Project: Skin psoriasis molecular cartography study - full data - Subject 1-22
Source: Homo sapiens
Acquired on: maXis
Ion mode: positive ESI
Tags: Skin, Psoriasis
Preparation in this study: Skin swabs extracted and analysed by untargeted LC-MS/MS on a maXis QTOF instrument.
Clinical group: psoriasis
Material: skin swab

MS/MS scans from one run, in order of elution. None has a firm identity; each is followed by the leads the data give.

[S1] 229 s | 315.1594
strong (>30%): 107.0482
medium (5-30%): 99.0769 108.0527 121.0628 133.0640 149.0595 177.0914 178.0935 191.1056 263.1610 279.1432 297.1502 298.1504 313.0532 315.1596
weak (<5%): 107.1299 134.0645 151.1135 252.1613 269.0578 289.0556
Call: Ion C19H23O4+, likely [M+H]+ of C19H22O4; structure open. This scan alone may not settle the call.
Assigned peaks: 315.1596: C19H23O4+ (precursor); 297.1502: C19H21O3+; 191.1056: C12H15O2+; 177.0914: C11H13O2+; 149.0595: C9H9O2+; 133.0640: C9H9O+; 107.0482: C7H7O+

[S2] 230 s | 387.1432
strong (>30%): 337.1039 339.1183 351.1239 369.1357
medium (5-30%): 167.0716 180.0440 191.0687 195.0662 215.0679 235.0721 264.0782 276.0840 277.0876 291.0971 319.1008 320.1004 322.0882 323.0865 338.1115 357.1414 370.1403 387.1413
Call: Ion C21H23O7+, likely [M+H]+ of C21H22O7; structure open.

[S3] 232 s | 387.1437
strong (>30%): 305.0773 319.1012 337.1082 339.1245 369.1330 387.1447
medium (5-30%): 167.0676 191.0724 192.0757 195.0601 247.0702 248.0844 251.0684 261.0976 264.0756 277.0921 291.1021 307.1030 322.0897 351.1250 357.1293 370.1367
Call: Best ion formula, uncertain: C21H23O7+. This scan alone may not settle the call.

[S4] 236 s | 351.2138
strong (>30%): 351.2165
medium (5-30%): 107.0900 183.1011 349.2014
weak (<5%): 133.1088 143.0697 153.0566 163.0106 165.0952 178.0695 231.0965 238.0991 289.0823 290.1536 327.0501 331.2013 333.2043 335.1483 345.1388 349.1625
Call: Best ion formula, uncertain: C20H31O5+. This scan alone may not settle the call.

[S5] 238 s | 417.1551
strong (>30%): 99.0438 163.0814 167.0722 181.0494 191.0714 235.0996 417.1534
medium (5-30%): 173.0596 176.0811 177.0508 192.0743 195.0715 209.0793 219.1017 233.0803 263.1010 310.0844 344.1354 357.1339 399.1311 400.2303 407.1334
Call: Best ion formula, uncertain: C22H25O8+. May be an in-source fragment.

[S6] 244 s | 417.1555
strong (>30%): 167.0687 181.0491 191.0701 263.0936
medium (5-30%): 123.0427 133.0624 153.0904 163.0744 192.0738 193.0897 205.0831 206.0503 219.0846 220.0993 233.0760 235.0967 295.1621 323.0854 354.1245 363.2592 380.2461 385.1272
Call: Best ion formula, uncertain: C22H25O8+. May be an in-source fragment.
Assigned peaks: 385.1272: C21H21O7+; 235.0967: C13H15O4+; 219.0846: C9H15O6+; 191.0701: C11H11O3+; 181.0491: C9H9O4+; 163.0744: C10H11O2+; 153.0904: C9H13O2+; 123.0427: C7H7O2+

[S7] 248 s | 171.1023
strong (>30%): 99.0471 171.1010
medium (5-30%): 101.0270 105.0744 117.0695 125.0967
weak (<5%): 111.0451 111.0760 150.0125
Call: Ion formula C9H15O3+; adduct and structure open. This scan alone may not settle the call.

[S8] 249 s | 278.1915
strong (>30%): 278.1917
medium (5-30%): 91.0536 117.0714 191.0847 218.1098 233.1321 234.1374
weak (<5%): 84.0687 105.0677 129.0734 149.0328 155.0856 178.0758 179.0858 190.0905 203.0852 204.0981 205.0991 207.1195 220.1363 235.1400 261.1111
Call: Ion formula C20H24N+; adduct and structure open. This scan alone may not settle the call.
Assigned peaks: 278.1917: C20H24N+ (precursor); 233.1321: C18H17+; 218.1098: C17H14+•; 191.0847: C15H11+; 155.0856: C12H11+; 91.0536: C7H7+

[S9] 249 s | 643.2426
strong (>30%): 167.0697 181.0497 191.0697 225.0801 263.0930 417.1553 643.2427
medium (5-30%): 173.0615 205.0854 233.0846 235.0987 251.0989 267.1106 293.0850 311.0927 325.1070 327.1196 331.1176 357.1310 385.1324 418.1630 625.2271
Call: Best ion formula, uncertain: C33H39O13+.
Assigned peaks: 643.2427: C33H39O13+ (precursor); 625.2271: C33H37O12+; 418.1630: C22H26O8+•; 417.1553: C22H25O8+; 385.1324: C14H25O12+; 357.1310: C20H21O6+; 331.1176: C18H19O6+; 325.1070: C19H17O5+; 311.0927: C18H15O5+; 293.0850: C11H17O9+; 263.0930: C14H15O5+; 205.0854: C12H13O3+; 191.0697: C11H11O3+; 181.0497: C9H9O4+; 167.0697: C9H11O3+

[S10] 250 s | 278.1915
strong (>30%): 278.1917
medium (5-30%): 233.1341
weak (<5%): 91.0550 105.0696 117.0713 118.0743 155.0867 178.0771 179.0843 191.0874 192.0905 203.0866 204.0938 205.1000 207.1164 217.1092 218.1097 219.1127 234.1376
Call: Ion formula C20H24N+; adduct and structure open. This scan alone may not settle the call.

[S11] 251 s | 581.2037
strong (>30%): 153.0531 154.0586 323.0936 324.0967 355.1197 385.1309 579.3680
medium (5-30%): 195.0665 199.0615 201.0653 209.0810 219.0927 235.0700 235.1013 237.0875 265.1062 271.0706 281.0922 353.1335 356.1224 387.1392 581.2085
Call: Best ion formula, uncertain: C29H34NaO11+. This scan alone may not settle the call.
Assigned peaks: 387.1392: C19H24NaO7+; 353.1335: C19H22NaO5+; 281.0922: C19H14NaO+; 271.0706: C17H12NaO2+; 237.0875: C14H14NaO2+; 209.0810: C11H13O4+; 153.0531: C6H10NaO3+

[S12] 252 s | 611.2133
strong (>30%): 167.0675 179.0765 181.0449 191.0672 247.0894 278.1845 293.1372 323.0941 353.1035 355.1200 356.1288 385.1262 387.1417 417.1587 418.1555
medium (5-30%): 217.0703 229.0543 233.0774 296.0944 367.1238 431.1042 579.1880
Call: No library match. No formula scored well. Neutral losses: CH4O to 579.1880.

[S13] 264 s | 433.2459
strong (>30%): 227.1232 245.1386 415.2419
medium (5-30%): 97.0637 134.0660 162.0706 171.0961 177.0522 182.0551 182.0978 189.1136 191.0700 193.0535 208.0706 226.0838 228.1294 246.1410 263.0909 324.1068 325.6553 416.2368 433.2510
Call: Ion formula C21H37O9+; adduct and structure open. This scan alone may not settle the call. Some main peaks are unassigned, so the spectrum may be mixed.

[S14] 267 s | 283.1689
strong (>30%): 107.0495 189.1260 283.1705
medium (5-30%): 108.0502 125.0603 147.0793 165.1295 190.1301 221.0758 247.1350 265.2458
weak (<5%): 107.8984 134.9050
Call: Ion C19H23O2+, likely [M+H]+ of C19H22O2; structure open. This scan alone may not settle the call.
Assigned peaks: 283.1705: C19H23O2+ (precursor); 189.1260: C13H17O+; 147.0793: C10H11O+; 125.0603: C7H9O2+; 107.0495: C7H7O+

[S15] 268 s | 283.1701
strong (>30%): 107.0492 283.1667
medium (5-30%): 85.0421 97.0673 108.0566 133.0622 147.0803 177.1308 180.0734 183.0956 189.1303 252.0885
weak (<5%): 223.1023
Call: Ion C19H23O2+, likely [M+H]+ of C19H22O2; structure open. This scan alone may not settle the call.
Assigned peaks: 283.1667: C19H23O2+ (precursor); 147.0803: C10H11O+; 107.0492: C7H7O+
